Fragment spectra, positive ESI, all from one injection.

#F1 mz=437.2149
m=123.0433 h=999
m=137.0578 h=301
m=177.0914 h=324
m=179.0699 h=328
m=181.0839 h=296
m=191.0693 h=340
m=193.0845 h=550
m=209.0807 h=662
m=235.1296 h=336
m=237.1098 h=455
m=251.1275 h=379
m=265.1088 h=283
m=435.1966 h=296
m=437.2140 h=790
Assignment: No annotation. Retention time: 761 s.

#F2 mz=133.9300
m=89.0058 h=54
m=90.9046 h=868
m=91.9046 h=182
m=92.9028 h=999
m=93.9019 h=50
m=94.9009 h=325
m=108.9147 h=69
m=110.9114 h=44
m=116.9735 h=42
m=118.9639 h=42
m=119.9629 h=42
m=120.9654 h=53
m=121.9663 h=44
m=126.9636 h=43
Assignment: Reads as inorganic or metal-containing ion. Confidence 0.80. Retention time: 793 s.

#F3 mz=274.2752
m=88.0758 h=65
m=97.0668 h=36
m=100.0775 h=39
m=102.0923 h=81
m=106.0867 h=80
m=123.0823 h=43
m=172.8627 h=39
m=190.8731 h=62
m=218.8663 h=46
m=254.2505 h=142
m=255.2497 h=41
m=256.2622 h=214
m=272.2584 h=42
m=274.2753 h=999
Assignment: Composition C16H36NO2+; not identified further. A better scan would help confirm this. Retention time: 794 s.

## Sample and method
Source given for the study: food metagenome
Instrument: maXis
Preparation in this study: Ethanol extraction; C18 reversed-phase UHPLC; Bruker maXis Impact QTOF, positive polarity, LC-MS and LC-MS/MS.
Sample metadata: setting: Amazon food; food: Fried egg; extract: ethanol; method: C18 RP-UHPLC, maXis Impact, positive mode; material: food
Data set: UrbanizationGradient Foods
Keywords: food, amazon
MassIVE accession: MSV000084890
